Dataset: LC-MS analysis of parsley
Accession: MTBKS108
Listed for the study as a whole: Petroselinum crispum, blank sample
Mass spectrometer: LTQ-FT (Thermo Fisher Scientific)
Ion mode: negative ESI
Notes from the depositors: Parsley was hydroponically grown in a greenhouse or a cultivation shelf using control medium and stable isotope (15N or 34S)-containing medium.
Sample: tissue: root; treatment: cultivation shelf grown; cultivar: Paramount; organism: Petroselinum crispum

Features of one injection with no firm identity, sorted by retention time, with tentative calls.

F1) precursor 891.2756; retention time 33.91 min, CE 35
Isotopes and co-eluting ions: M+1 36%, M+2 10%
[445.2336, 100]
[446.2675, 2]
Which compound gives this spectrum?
Best ion formula, uncertain: C38H51O24-. A better scan would help confirm this. Some main peaks are unassigned, so the spectrum may be mixed.

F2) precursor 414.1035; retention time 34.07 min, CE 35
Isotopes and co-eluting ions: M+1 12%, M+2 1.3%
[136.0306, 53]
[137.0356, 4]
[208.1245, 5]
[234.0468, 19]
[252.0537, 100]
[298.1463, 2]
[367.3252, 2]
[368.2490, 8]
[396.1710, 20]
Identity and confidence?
Ion formula C17H20NO11-; adduct and structure open. A better scan would help confirm this.

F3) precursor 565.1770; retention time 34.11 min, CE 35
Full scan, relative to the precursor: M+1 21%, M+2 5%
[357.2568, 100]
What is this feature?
Ion formula C23H33O16-; adduct and structure open. A better scan would help confirm this. Some main peaks are unassigned, so the spectrum may be mixed.

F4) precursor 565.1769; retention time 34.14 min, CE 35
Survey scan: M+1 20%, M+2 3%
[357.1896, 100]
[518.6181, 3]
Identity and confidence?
Ion formula C23H33O16-; adduct and structure open. A better scan would help confirm this.

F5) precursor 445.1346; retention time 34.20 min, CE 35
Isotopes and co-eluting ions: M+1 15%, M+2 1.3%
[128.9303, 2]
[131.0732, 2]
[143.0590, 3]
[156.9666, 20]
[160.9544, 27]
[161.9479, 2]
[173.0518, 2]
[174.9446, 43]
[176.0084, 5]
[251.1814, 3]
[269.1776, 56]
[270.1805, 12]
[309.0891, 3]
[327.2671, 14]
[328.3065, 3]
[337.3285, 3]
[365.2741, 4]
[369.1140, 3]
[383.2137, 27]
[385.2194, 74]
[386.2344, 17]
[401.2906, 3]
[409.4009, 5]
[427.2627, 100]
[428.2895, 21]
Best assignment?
Ion formula C19H25O12-; adduct and structure open. A better scan would help confirm this. Some main peaks are unassigned, so the spectrum may be mixed.

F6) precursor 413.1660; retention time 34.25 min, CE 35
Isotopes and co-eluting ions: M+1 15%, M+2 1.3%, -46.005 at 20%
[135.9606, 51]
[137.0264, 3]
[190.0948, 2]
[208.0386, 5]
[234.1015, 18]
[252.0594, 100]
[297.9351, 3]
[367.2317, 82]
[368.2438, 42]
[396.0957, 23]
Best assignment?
Best ion formula, uncertain: C16H29O12-. This ion alone may not settle the call. Some main peaks are unassigned, so the spectrum may be mixed.

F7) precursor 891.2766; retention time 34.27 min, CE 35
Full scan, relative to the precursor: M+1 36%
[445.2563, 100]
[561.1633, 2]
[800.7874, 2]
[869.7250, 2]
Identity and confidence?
Best ion formula, uncertain: C38H51O24-. A better scan would help confirm this.

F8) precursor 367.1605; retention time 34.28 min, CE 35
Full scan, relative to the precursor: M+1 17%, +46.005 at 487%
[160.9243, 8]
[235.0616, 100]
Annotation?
Ion formula C15H27O10-; adduct and structure open. A better scan would help confirm this. (p = 0.95).
Ranked candidates for C15H28O10 [M-H]-: 0.06 2-Butanol O-[b-Apiofuranosyl-(1->6)-b-glucopyranoside], CCC(C)OC1OC(COC2OCC(O)(CO)C2O)C(O)C(O)C1O; 0.06 CC(C)COC1OC(COC2OCC(O)(CO)C2O)C(O)C(O)C1O; 0.88 other
Fragment ions: m/z 235.0616 C12H11O5- (loss of C3H16O5)

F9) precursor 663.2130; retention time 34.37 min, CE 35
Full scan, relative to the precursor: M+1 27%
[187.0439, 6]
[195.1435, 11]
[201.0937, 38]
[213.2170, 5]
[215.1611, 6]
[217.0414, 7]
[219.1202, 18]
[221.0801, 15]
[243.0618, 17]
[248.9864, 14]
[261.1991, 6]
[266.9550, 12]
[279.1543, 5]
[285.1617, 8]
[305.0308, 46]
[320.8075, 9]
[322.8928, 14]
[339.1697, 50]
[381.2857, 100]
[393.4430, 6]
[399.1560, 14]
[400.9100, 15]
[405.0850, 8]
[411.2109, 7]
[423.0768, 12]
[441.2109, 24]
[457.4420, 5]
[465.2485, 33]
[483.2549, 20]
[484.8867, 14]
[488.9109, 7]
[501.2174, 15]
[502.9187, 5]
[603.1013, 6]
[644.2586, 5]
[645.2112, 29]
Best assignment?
Ion formula C28H39O18-; adduct and structure open. A better scan would help confirm this. Some main peaks are unassigned, so the spectrum may be mixed.

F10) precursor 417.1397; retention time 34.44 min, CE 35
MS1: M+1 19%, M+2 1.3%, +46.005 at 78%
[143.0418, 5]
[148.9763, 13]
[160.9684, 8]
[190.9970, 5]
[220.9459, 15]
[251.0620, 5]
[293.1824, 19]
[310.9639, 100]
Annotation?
Ion formula C18H25O11-; adduct and structure open. A better scan would help confirm this. Some main peaks are unassigned, so the spectrum may be mixed.

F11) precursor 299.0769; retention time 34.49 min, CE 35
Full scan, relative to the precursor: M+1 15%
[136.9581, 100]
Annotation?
Best ion formula, uncertain: C13H15O8-. Possibly formed in the source. Some main peaks are unassigned, so the spectrum may be mixed.

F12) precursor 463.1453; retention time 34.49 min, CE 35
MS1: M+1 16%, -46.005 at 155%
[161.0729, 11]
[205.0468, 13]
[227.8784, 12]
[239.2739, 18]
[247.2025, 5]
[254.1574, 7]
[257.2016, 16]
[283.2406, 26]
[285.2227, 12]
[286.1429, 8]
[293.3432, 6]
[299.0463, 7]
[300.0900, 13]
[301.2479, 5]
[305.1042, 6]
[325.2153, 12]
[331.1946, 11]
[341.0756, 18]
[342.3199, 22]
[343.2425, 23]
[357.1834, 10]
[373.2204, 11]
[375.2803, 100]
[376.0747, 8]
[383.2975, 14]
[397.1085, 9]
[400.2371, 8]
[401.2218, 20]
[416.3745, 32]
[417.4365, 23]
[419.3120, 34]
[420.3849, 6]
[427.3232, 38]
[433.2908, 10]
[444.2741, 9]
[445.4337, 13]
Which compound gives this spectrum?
Best ion formula, uncertain: C19H27O13-. This ion alone may not settle the call. Some main peaks are unassigned, so the spectrum may be mixed.

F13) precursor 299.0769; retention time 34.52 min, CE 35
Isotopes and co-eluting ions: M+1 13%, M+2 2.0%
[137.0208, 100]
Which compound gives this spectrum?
Best ion formula, uncertain: C13H15O8-. Possibly formed in the source. Some main peaks are unassigned, so the spectrum may be mixed.

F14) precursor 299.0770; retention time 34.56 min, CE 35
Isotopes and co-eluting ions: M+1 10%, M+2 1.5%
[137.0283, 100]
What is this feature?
Ion formula C13H15O8-; adduct and structure open. A better scan would help confirm this. Some main peaks are unassigned, so the spectrum may be mixed.

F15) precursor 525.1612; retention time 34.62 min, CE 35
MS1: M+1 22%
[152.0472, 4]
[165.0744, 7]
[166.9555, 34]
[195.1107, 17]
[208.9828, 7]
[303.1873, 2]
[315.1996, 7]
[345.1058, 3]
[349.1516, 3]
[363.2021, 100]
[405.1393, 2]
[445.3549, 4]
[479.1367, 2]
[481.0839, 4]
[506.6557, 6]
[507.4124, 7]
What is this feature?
Best ion formula, uncertain: C24H29O13-. A better scan would help confirm this. Some main peaks are unassigned, so the spectrum may be mixed.

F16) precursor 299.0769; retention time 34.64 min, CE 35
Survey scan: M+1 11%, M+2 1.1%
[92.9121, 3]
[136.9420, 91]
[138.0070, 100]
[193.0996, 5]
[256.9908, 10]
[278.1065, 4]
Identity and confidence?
Ion formula C13H15O8-; adduct and structure open. A better scan would help confirm this. Some main peaks are unassigned, so the spectrum may be mixed.
